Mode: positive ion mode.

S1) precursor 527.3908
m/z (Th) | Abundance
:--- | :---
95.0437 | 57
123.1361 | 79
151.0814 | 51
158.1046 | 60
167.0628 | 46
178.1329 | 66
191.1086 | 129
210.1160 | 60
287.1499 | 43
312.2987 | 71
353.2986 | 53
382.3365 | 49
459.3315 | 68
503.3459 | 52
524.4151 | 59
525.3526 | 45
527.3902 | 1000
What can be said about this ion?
Ion formula probably C28H56NaO7+. Another ion of the same compound would help confirm this. Eluted at 9.5 min.

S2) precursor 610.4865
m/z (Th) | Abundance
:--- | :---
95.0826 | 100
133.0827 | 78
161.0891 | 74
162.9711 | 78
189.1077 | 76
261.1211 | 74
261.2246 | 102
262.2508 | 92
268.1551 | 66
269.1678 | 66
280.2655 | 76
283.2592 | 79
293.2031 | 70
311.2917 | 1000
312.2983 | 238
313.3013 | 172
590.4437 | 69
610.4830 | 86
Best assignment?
The ion is C32H68NO9+. This scan alone may not settle the call. Eluted at 9.4 min.

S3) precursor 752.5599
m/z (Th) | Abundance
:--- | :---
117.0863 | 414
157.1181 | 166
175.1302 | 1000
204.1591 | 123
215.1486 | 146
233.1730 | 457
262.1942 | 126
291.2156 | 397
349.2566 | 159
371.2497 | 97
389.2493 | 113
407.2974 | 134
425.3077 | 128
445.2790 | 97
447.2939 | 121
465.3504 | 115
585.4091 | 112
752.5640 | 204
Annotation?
Ion formula probably C43H79NO7P+. This scan alone may not settle the call. Eluted at 9.3 min.

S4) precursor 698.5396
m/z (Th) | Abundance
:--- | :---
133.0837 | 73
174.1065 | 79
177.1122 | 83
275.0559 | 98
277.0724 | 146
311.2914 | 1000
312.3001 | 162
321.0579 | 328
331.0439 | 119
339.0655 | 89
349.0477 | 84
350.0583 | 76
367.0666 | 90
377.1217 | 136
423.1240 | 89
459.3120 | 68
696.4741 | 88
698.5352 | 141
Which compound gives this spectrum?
Likely formula C36H72O11 ([M+NH4]+, ion C36H76NO11+). Eluted at 9.4 min.

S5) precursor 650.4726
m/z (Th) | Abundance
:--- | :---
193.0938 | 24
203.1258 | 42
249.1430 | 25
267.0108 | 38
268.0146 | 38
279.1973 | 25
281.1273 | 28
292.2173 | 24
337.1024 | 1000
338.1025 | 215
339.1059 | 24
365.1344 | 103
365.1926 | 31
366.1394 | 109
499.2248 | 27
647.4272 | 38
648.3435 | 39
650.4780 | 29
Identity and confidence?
Ion formula probably C34H69NO8P+. This scan alone may not settle the call. Eluted at 9.0 min.
Annotated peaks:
  m/z 337.1024 C13H22O8P+
  m/z 650.4780 C34H69NO8P+ precursor

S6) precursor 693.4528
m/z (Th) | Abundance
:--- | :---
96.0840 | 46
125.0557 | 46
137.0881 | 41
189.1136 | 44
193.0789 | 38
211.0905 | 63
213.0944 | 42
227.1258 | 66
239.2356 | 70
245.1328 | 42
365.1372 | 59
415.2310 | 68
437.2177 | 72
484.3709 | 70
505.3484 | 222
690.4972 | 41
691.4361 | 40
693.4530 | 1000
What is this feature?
The ion is C37H66NaO10+. This scan alone may not settle the call. Eluted at 9.5 min.

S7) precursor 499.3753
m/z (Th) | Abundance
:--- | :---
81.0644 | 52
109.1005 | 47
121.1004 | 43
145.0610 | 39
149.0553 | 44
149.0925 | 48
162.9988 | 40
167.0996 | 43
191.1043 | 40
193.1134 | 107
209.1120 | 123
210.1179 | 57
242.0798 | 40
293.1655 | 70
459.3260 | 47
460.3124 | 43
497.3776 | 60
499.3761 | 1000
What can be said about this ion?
Ion formula probably C30H52NaO4+. Eluted at 9.4 min.

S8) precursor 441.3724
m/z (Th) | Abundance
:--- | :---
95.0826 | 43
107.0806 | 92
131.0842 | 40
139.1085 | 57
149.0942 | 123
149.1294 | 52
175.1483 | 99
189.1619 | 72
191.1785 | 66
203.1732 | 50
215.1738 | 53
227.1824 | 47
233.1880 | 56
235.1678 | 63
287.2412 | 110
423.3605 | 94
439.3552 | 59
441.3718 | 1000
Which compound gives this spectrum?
Likely formula C30H48O2 ([M+H]+, ion C30H49O2+). Eluted at 9.4 min.

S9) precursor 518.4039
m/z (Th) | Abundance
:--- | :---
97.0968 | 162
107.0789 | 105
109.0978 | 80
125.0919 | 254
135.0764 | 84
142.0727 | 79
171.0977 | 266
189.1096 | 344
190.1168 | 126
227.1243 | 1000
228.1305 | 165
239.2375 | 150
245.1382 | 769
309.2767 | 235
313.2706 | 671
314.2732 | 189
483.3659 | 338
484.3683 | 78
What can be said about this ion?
Ion formula probably C28H56NO7+. This scan alone may not settle the call. Much of the strong signal is not assigned to this ion. Eluted at 9.0 min.

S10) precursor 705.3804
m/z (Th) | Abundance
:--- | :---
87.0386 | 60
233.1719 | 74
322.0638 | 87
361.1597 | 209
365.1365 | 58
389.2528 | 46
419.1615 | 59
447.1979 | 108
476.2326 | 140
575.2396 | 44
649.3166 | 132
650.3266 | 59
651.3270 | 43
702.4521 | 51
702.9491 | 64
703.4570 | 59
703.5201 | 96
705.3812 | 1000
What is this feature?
Ion formula probably C36H58NaO12+. This scan alone may not settle the call. Eluted at 9.4 min.

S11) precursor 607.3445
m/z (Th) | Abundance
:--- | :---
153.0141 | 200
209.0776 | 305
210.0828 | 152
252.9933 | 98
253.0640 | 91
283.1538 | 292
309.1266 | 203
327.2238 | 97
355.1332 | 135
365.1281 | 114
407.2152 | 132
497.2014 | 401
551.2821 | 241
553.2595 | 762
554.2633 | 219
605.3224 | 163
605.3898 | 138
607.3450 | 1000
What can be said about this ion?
Mass differences fit C4H8 to 551.2821. Formula: undetermined. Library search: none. Eluted at 9.1 min.

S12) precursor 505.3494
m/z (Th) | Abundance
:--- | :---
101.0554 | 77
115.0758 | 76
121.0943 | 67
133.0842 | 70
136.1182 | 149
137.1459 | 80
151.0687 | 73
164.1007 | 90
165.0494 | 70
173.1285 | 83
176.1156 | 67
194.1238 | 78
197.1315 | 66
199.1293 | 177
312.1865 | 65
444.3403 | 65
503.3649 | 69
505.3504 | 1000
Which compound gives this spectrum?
Ion formula probably C28H50NaO6+. This scan alone may not settle the call. Eluted at 9.3 min.

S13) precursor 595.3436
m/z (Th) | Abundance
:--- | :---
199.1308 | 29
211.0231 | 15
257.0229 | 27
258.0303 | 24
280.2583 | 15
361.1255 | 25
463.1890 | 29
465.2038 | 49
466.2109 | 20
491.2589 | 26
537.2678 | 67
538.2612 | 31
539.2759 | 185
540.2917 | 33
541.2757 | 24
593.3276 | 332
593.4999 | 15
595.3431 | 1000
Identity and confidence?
Ion formula probably C30H52NaO10+. Eluted at 9.2 min.

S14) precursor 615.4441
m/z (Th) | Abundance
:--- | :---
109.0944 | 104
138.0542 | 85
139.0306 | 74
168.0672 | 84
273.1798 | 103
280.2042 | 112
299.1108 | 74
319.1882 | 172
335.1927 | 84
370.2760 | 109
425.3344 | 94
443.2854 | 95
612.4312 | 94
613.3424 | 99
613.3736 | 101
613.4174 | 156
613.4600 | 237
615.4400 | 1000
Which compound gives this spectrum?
Ion formula probably C32H64NaO9+. Another ion of the same compound would help confirm this. Eluted at 9.5 min.

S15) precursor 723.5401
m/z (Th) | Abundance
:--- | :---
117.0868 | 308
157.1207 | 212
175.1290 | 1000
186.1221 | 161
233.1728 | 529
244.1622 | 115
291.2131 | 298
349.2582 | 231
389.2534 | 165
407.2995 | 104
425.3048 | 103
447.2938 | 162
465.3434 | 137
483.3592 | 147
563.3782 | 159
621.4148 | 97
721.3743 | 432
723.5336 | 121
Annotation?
Ion formula probably C42H75O9+. Another ion of the same compound would help confirm this. Much of the strong signal is not assigned to this ion. Eluted at 9.1 min.

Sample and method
Organism or sample type: Homo sapiens
Instrument: maXis
Study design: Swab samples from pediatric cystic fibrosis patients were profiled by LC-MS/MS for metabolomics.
Method: maXis LC-MS/MS
Clinical group: pediatric cystic fibrosis
Project: Pediatric CF samples
Tags: Cystic fibrosis, pediatric
